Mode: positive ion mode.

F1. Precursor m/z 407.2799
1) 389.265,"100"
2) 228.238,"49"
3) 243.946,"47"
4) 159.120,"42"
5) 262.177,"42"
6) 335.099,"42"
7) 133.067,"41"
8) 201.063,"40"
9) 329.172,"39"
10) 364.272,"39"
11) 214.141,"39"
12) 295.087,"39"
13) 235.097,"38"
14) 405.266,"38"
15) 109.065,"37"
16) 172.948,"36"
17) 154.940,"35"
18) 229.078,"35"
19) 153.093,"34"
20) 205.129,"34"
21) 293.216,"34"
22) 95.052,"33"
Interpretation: Best ion formula, uncertain: C24H39O5+. Some main peaks are unassigned, so the spectrum may be mixed. RT 6.6 min.

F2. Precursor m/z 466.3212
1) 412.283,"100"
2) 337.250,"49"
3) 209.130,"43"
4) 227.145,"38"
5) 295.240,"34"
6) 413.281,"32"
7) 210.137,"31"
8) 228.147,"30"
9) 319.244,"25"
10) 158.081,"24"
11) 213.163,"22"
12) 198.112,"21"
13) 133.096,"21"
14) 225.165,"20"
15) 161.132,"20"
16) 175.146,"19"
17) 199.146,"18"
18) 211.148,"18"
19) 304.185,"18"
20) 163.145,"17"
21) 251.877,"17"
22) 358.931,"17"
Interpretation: Likely glycocholic acid, CC(CCC(=O)NCC(=O)O)C1CCC2C3C(O)CC4CC(O)CCC4(C)C3CC(O)C12C or a close isomer (C26H43NO6, [M+H]+). RT 4.7 min.
Possible structures for C26H43NO6 [M+H]+ (probability): 0.10 glycocholic acid, CC(CCC(=O)NCC(=O)O)C1CCC2C3C(O)CC4CC(O)CCC4(C)C3CC(O)C12C; 0.05 CC(CCC(=O)NCC(=O)O)C1CCC2C3C(O)CC4CC(O)CCC4(C)C3CC(C)C12O; 0.04 CC(CCC(=O)NCC(=O)O)C1CCC2C3(O)CCC4CC(O)CCC4(C)C3CC(O)C12C; 0.03 CC(CCC(=O)NCC(=O)O)C1CCC2C3CC(O)C4CC(O)CCC4(C)C3CC(O)C12C; 0.03 CC(CCC(=O)NCC(=O)O)C1CCC2C3CC(O)C4C(O)CCCC4(C)C3CC(O)C12C; 0.75 other
Fragment ions: 158.081: C7H12NO3+; 161.132: C12H17+; 198.112: C10H16NO3+; 199.146: C15H19+; 211.148: C16H19+; 213.163: C16H21+; 225.165: C17H21+; 227.145: C16H19O+; 319.244: C24H31+ (loss of C2H13NO6); 337.250: C24H33O+ (loss of C2H11NO5); 412.283: C26H38NO3+ (loss of 3 H2O)

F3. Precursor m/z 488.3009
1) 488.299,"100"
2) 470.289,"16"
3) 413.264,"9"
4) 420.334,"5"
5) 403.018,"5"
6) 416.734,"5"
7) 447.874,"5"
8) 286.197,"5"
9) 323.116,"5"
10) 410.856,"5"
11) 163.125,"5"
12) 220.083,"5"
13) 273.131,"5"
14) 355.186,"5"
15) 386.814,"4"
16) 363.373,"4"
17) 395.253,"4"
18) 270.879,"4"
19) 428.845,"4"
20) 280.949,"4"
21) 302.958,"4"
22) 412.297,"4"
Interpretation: Best ion formula, uncertain: C26H43NNaO6+. The call may need more than this one scan. RT 4.9 min.

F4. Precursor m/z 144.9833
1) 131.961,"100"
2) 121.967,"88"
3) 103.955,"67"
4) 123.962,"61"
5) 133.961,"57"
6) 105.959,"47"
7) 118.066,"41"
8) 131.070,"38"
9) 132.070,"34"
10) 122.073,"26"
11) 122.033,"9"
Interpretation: Reads as inorganic or metal-containing ion. RT 10.2 min.

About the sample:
The study covers: Acropora, Porites
MS platform: maXis
Study design: Coral holobionts on remote reef islands were sampled along transects across the interface with competing algae or other corals. Samples A to E run from coral, through the interaction zone, into the competitor. The study tests how self versus non-self interactions change the coral metabolome.
Setting: Malden island
Transect sample: A
Material: coral or algae tissue disc
Method: maXis qTOF positive mode
Extract: 70% methanol
Project: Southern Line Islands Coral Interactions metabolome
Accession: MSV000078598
